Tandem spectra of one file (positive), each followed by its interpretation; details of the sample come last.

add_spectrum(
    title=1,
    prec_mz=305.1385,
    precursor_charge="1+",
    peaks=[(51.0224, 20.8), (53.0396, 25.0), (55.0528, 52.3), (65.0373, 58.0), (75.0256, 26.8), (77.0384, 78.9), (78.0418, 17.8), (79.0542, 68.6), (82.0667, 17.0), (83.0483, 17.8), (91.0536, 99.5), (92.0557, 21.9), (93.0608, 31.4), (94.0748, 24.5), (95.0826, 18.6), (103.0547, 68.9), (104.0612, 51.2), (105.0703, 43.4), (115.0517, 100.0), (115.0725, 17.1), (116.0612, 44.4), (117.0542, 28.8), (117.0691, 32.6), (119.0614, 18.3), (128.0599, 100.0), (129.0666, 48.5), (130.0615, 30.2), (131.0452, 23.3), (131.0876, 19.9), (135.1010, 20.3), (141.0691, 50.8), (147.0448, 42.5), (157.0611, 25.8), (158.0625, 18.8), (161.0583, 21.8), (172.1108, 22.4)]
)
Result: C17H21O5+; most likely C17H20O5 as [M+H]+. No structure assigned. This scan alone may not settle the call. Retention 90 s.

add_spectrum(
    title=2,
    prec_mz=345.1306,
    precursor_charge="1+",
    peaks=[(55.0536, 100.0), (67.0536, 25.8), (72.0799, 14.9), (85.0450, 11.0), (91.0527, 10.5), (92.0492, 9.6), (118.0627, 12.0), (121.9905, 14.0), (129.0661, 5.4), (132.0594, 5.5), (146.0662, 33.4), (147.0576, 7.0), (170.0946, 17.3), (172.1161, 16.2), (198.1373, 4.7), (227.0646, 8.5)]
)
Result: C17H22NaO6+; most likely C17H22O6 as [M+Na]+. No structure assigned. This ion alone may not settle the call. Retention 90 s.

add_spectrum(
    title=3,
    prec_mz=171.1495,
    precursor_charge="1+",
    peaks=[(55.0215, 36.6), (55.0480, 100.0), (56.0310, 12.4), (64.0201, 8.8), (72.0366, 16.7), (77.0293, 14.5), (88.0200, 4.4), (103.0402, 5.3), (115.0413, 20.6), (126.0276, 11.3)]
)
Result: Ion formula C9H19N2O+; adduct and structure open. This scan alone may not settle the call. Much of the strong signal is not assigned to this ion. Retention 91 s.

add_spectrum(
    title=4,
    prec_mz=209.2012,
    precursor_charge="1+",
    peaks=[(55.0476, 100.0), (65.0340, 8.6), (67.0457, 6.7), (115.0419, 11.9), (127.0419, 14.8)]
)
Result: Ion formula probably C13H25N2+. This scan alone may not settle the call. Much of the strong signal is not assigned to this ion. Retention 91 s.

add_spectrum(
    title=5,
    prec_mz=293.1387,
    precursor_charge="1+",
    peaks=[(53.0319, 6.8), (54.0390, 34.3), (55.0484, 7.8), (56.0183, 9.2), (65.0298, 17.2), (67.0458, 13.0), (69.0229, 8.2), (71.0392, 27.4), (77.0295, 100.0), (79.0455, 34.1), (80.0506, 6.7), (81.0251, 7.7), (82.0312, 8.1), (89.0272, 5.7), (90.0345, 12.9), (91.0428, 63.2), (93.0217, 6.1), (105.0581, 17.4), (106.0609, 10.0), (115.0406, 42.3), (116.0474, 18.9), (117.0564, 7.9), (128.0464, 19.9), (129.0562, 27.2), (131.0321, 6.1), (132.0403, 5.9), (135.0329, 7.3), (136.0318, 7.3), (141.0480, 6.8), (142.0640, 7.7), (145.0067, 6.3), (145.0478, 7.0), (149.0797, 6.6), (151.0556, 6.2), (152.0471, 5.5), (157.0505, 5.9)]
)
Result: Ion formula probably C16H21O5+. This scan alone may not settle the call. Much of the strong signal is not assigned to this ion. Retention 94 s.

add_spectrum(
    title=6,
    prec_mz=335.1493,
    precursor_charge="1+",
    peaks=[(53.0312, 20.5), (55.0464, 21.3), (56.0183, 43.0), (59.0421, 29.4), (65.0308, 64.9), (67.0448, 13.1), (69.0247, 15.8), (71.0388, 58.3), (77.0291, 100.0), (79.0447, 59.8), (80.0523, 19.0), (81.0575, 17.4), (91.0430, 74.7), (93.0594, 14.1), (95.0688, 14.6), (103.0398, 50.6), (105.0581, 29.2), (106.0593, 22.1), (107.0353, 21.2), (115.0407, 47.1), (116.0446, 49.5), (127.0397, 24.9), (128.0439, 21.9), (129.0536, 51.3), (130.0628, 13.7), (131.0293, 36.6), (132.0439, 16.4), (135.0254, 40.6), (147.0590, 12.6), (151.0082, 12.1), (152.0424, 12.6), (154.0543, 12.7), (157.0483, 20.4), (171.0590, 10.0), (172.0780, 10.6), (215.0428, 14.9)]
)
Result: Ion formula probably C18H23O6+. This scan alone may not settle the call. Much of the strong signal is not assigned to this ion. Retention 97 s.

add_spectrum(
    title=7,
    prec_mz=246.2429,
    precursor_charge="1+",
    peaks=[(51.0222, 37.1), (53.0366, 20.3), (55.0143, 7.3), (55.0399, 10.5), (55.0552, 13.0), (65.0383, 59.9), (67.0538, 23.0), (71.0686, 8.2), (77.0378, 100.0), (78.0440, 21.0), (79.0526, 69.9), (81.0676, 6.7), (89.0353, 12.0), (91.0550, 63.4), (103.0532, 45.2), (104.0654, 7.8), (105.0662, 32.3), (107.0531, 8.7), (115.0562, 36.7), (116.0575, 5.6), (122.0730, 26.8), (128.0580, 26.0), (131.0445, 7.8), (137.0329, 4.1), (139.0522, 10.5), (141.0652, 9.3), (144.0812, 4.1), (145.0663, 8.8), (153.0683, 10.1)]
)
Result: Ion formula probably C14H32NO2+. This scan alone may not settle the call. Retention 99 s.

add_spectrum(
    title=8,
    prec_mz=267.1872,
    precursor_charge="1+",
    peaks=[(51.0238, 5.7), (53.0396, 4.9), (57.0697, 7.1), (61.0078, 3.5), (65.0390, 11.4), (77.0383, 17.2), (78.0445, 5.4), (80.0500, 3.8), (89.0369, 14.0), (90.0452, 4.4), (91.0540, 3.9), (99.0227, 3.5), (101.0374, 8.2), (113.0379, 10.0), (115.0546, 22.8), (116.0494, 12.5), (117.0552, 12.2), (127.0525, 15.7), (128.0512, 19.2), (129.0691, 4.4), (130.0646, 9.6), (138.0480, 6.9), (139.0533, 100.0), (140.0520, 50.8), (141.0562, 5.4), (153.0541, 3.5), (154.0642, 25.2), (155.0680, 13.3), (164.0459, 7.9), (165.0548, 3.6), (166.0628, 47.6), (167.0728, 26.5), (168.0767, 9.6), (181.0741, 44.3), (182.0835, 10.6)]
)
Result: Probably not a sample metabolite as such: calcium adduct ion, CaC14H29NO+. Retention 101 s.

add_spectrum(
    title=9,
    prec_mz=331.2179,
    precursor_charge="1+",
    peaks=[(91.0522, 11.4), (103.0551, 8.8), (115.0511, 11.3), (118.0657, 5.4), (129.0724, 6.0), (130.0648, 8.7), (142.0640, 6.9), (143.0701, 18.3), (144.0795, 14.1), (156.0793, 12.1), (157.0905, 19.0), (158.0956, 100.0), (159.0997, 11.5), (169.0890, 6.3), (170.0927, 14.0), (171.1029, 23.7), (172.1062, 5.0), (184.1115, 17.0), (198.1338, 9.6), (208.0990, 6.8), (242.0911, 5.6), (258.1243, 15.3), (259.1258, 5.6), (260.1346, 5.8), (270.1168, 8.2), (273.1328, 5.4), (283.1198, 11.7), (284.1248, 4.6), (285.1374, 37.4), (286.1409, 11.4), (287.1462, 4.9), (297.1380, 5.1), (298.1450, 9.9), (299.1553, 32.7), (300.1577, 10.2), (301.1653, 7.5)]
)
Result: Tentatively CN1C(=CC2=[N+](C)c3ccccc3C2(C)C)C(C)(C)c2ccccc21 (C23H27N2, [M]+). Much of the strong signal is not assigned to this ion. Retention 104 s.

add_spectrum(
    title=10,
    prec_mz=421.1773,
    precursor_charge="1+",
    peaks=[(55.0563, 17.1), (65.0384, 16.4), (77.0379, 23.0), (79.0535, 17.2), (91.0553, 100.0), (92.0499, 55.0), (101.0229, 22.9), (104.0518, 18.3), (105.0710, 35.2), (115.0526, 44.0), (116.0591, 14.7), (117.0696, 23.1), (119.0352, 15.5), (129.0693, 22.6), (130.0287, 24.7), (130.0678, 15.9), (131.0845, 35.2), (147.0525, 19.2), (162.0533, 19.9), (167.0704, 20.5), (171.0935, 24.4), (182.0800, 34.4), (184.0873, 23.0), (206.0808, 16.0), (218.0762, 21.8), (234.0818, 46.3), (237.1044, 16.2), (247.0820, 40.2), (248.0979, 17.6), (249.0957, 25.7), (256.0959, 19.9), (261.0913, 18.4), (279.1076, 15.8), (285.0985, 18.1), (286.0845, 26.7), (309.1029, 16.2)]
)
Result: Low-mass fragments fit 117.0696 C9H9+, 92.0499 C6H6N+. Candidate ion formulas, none certain: C21H29N2O5S+ (100% of fragment height). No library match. Retention 104 s.

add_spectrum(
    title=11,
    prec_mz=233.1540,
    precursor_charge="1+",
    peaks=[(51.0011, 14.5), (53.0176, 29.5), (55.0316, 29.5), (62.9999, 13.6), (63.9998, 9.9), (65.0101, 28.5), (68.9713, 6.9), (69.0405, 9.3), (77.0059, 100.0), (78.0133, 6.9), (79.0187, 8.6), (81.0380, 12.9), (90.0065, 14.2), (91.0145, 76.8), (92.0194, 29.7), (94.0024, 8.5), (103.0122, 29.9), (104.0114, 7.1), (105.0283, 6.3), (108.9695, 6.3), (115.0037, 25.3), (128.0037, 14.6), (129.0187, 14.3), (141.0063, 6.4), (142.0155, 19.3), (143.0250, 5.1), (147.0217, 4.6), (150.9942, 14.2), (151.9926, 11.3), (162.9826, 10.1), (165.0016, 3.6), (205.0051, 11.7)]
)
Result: Ion formula probably C15H21O2+. This scan alone may not settle the call. Much of the strong signal is not assigned to this ion. Retention 106 s.

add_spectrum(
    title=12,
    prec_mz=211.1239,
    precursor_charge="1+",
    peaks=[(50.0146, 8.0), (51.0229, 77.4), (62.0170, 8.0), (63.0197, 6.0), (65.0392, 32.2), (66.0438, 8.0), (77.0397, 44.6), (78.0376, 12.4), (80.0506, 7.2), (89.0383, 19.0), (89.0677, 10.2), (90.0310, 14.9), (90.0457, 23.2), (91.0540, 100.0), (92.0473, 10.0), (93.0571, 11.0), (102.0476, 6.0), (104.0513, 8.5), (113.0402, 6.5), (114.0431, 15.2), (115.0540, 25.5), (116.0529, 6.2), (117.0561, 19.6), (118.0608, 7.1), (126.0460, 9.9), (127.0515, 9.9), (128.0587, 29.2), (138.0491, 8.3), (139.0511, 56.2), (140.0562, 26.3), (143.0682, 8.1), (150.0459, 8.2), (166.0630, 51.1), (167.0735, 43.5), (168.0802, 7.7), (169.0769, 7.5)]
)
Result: C14H15N2+; most likely C14H14N2 as [M+H]+. No structure assigned. Retention 108 s.
Ranked candidates for C14H14N2 [M+H]+: N,N-diphenylaziridin-1-amine, c1ccc(N(c2ccccc2)N2CC2)cc1 0.07; 2-ethenyl-1,1-diphenylhydrazine, C=CNN(c1ccccc1)c1ccccc1 0.05; something else 0.88

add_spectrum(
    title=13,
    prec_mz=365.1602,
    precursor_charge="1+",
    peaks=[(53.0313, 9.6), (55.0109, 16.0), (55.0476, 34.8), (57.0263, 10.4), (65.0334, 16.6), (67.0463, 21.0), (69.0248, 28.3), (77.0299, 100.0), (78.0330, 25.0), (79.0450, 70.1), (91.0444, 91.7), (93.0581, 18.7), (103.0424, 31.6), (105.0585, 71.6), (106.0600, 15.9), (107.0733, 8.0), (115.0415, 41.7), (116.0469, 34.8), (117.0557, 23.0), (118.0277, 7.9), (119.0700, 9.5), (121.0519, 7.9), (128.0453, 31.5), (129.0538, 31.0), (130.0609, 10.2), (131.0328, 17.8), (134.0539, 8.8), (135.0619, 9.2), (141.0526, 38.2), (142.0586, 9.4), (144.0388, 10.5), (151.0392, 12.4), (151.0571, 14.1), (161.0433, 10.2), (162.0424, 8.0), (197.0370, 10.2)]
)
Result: Ion formula probably C19H25O7+. This scan alone may not settle the call. Much of the strong signal is not assigned to this ion. Retention 114 s.

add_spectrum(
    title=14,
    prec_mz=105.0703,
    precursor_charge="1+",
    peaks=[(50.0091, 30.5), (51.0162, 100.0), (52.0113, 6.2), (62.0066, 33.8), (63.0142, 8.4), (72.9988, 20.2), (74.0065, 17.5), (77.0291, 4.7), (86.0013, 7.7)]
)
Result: Ion formula C8H9+; adduct and structure open. Much of the strong signal is not assigned to this ion. Retention 117 s.

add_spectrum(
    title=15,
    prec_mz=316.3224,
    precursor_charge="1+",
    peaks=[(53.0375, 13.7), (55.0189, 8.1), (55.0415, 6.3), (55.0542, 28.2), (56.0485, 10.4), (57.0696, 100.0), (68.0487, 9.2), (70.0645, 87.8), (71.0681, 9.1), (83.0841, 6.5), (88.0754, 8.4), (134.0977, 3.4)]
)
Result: [M+H]+ of C19H41NO2; a weak lead is 2-[2-hydroxyethyl(pentadecyl)amino]ethanol, CCCCCCCCCCCCCCCN(CCO)CCO or something close to it. Class: Organonitrogen compounds. Retention 138 s.
Ranked candidates for C19H41NO2 [M+H]+: 2-[2-hydroxyethyl(pentadecyl)amino]ethanol, CCCCCCCCCCCCCCCN(CCO)CCO 0.55; something else 0.45

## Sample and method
Source: Antarctic bacteria
MS platform: Agilent QTOF
Preparation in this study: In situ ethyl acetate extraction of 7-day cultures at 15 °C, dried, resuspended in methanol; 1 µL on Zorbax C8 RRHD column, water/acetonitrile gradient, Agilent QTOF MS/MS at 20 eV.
Medium: ES
Data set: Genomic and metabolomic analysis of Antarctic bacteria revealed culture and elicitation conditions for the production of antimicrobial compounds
